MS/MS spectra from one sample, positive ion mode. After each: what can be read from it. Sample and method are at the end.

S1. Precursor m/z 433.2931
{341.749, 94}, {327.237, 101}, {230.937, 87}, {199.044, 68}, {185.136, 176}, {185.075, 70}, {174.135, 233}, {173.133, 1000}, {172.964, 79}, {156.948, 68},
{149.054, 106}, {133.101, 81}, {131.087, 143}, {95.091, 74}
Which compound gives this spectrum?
Composition C26H41O5+; not identified further. This scan alone may not settle the call. tR 448 s.

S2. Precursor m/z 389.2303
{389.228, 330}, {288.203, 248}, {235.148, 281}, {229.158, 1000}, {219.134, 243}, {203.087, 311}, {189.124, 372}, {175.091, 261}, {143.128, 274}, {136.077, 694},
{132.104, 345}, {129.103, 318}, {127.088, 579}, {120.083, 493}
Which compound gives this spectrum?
Small ions: 143.128 C6H15N4+, 129.103 C6H13N2O+. No confident formula. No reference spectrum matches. tR 186 s.

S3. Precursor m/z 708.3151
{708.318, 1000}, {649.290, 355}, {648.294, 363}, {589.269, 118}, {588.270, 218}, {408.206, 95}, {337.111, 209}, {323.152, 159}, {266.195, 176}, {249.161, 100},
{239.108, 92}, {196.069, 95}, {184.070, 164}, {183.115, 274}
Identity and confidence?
Losses from the precursor: C2H4O2 to 648.294. No confident formula. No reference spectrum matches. tR 376 s.

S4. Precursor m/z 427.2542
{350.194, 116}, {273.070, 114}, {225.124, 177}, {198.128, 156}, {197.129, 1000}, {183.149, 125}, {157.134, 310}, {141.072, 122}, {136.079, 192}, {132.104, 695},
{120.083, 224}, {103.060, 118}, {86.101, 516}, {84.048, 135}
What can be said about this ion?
Best ion formula, uncertain: C20H35N4O6+. tR 233 s.

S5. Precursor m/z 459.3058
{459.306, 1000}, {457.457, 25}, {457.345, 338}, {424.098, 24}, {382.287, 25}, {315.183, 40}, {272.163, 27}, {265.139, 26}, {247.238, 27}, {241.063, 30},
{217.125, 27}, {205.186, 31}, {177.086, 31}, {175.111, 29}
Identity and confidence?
Best ion formula, uncertain: C26H44NaO5+. This ion alone may not settle the call. tR 509 s.

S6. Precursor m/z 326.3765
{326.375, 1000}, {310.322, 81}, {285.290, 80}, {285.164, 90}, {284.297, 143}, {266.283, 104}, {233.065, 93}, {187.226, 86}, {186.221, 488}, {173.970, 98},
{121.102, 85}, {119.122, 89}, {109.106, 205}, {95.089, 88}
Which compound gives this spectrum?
Best ion formula, uncertain: C22H48N+. tR 489 s.

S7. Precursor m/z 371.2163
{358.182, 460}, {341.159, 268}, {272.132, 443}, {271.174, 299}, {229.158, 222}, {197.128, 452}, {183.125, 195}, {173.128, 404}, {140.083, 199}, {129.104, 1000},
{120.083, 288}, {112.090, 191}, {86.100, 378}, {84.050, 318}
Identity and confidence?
No confident formula. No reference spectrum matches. tR 178 s.

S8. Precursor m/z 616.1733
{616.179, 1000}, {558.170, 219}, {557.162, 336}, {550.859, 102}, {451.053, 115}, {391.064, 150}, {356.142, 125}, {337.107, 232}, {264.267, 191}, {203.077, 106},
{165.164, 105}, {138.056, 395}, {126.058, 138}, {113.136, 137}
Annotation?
Small ions: 165.164 C12H21+, 138.056 C7H8NO2+. No confident formula. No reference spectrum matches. tR 376 s.

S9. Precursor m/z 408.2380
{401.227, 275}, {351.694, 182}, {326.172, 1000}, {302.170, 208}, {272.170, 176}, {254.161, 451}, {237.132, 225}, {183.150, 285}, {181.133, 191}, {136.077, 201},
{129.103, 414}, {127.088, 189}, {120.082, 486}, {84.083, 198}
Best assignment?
Small ions: 129.103 C6H13N2O+. No confident formula. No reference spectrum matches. tR 223 s.

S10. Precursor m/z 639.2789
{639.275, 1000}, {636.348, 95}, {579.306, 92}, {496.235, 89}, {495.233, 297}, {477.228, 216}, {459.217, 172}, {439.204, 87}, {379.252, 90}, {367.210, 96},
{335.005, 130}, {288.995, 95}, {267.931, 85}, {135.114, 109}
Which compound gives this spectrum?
Losses from the precursor: C6H10O5 to 477.228, C6H12O6 to 459.217. No confident formula. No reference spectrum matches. tR 433 s.

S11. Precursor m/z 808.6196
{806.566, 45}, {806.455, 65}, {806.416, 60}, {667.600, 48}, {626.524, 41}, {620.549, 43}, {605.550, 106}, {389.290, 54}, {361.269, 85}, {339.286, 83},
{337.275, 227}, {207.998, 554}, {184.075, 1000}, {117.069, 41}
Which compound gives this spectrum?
Best ion formula, uncertain: C47H87NO7P+. Estimated probability 0.82. tR 493 s.
Fragment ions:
  117.069: C9H9+
  184.075: C12H10NO+
  339.286: C21H39O3+
  605.550: C39H73O4+
  667.600: C45H79O3+

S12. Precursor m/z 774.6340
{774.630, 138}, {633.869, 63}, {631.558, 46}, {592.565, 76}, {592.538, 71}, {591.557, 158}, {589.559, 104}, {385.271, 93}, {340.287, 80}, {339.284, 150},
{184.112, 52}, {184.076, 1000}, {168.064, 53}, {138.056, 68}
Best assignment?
Probably PC O-36:1, C44H88NO7P, as [M+H]+. Estimated probability 0.83. tR 465 s.
Fragment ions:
  168.064: C8H10NO3+
  184.076: C12H10NO+
  184.112: C13H14N+
  592.538: C34H75NO4P+
  592.565: C38H74NO3+
  774.630: C44H89NO7P+ precursor

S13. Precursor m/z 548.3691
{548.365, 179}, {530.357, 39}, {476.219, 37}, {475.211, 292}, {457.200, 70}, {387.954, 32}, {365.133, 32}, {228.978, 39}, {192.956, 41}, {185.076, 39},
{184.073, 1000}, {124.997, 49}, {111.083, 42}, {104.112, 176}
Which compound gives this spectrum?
A weak lead: LPC 20:2, C28H54NO7P, [M+H]+. Estimated probability 0.58. tR 424 s.
Fragment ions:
  184.073: C5H15NO4P+
  548.365: C28H55NO7P+ precursor

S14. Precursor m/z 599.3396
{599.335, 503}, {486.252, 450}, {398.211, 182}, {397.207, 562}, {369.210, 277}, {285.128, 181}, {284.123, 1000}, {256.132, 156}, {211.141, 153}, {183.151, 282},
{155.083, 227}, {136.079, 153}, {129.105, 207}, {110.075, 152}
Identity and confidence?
Ion C27H47N6O9+, likely [M+H]+ of C27H46N6O9; structure open. Estimated probability 0.77. tR 196 s.
Fragment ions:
  256.132: C16H18NO2+
  284.123: C12H18N3O5+
  397.207: C18H29N4O6+
  486.252: C21H36N5O8+
  599.335: C27H47N6O9+ precursor

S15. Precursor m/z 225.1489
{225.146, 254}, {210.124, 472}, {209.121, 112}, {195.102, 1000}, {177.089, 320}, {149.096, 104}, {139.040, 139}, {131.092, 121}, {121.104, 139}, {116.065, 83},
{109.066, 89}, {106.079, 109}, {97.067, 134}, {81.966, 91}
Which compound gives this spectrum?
Best ion formula, uncertain: C13H21O3+. Estimated probability 0.68. tR 317 s.
Fragment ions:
  149.096: C10H13O+ (C3H8O2 lost)
  177.089: C11H13O2+ (C2H8O lost)
  195.102: C11H15O3+ (C2H6 lost)
  225.146: C13H21O3+ precursor

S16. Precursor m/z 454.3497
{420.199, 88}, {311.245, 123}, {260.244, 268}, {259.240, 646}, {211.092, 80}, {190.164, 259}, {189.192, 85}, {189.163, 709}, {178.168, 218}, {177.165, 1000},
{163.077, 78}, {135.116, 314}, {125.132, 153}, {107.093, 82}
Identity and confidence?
Best ion formula, uncertain: C26H48NO5+. Estimated probability 0.59. tR 514 s.
Fragment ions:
  125.132: C9H17+
  135.116: C10H15+
  189.163: C14H21+
  259.240: C19H31+

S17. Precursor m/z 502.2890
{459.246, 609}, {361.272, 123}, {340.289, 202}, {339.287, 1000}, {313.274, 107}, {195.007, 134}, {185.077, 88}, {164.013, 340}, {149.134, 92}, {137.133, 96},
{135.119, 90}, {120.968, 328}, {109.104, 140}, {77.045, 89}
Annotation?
Ion C23H46NNaO7P+, likely [M+Na]+ of C23H46NO7P; structure open. Estimated probability 0.98. tR 404 s.
Fragment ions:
  120.968: C2H2O4P+
  185.077: C7H14NaO4+
  313.274: C19H37O3+
  361.272: C21H38NaO3+
  459.246: C21H41NaO7P+ (C2H5N lost)

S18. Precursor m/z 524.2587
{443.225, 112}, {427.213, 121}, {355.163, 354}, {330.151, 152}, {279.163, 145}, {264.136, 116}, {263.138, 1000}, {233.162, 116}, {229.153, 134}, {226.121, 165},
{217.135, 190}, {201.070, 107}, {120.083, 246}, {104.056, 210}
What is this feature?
Best ion formula, uncertain: C30H38NO7+. This scan alone may not settle the call. tR 260 s.

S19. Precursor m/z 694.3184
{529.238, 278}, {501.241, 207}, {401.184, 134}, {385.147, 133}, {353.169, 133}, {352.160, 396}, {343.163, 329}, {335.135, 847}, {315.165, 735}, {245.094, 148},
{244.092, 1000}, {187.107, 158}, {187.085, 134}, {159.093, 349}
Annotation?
Ion C34H44N7O9+, likely [M+H]+ of C34H43N7O9; structure open. This scan alone may not settle the call. Estimated probability 0.78. tR 250 s.
Fragment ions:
  187.107: C8H15N2O3+

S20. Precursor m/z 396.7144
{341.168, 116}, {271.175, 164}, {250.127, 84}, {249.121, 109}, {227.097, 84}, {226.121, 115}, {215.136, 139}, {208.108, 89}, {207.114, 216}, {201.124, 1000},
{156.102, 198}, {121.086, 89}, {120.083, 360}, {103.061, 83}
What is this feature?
No confident formula. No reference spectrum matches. tR 225 s.

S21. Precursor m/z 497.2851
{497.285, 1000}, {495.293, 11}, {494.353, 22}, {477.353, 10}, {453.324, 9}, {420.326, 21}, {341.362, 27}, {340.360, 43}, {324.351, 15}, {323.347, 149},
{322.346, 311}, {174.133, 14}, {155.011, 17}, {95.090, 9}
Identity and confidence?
Best ion formula, uncertain: C28H42NaO6+. This ion alone may not settle the call. tR 498 s.

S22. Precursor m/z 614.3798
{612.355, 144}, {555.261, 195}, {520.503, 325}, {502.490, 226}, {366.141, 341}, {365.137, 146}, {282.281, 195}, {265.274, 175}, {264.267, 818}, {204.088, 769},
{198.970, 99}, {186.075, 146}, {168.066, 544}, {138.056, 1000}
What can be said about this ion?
Small ions: 138.056 C7H8NO2+. No confident formula. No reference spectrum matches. tR 424 s.

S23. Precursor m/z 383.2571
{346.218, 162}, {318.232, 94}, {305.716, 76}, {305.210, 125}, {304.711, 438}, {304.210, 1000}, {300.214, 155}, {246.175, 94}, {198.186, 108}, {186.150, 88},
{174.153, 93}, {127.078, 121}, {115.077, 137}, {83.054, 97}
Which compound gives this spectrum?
Losses from the precursor: C6H6 to 305.210. No confident formula. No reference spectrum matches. tR 243 s.

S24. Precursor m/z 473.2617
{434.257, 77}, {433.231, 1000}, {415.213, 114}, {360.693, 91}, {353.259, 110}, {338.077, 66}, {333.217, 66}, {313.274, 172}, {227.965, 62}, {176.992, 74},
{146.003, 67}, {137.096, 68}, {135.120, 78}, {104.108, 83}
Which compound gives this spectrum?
Small ions: 137.096 C9H13O+, 104.108 C5H14NO+. No confident formula. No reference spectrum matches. tR 401 s.

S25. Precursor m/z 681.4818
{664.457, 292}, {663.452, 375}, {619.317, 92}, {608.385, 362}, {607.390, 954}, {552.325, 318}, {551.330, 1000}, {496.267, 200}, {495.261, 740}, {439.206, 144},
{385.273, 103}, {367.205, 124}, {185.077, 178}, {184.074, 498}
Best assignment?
Best ion formula, uncertain: C42H67NO4P+. What was isolated is the M+1 isotope of that ion. Estimated probability 0.81. tR 476 s.

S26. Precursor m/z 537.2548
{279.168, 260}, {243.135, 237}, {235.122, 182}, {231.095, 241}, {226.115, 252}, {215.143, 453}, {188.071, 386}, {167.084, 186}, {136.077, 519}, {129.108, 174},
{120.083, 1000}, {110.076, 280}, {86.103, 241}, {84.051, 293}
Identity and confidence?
Small ions: 136.077 C8H10NO+. Often a marker: 136.077 (tyrosine immonium); isomers are possible. No confident formula. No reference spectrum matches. tR 214 s.

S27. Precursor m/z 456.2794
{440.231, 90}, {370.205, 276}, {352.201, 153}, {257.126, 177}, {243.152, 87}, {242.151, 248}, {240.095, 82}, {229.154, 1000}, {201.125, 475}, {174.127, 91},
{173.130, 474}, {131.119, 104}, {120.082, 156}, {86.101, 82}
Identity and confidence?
Small ions: 131.119 C6H15N2O+. No confident formula. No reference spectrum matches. tR 256 s.

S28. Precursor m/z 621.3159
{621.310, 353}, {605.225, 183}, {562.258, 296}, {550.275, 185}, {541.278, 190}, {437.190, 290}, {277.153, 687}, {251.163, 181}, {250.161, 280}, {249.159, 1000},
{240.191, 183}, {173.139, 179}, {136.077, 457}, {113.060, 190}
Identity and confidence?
Small ions: 113.060 C6H9O2+. No confident formula. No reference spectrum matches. tR 366 s.

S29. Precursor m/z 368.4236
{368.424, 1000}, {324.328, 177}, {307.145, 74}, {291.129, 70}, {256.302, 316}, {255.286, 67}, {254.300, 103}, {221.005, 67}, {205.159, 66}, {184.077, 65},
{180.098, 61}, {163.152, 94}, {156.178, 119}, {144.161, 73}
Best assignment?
Composition C25H54N+; not identified further. tR 520 s.

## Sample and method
Organism or sample type: Homo sapiens
Acquired on: maXis
Study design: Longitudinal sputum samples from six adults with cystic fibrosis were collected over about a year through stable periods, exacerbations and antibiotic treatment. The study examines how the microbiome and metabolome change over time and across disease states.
This injection: material: sputum; extract: ethyl acetate and methanol; clinical group: cystic fibrosis; method: Bruker maXis Impact II, C18 reversed-phase LC-MS/MS
Study: Longitudinal CF Sputum Samples
Tags: Cystic Fibrosis
MassIVE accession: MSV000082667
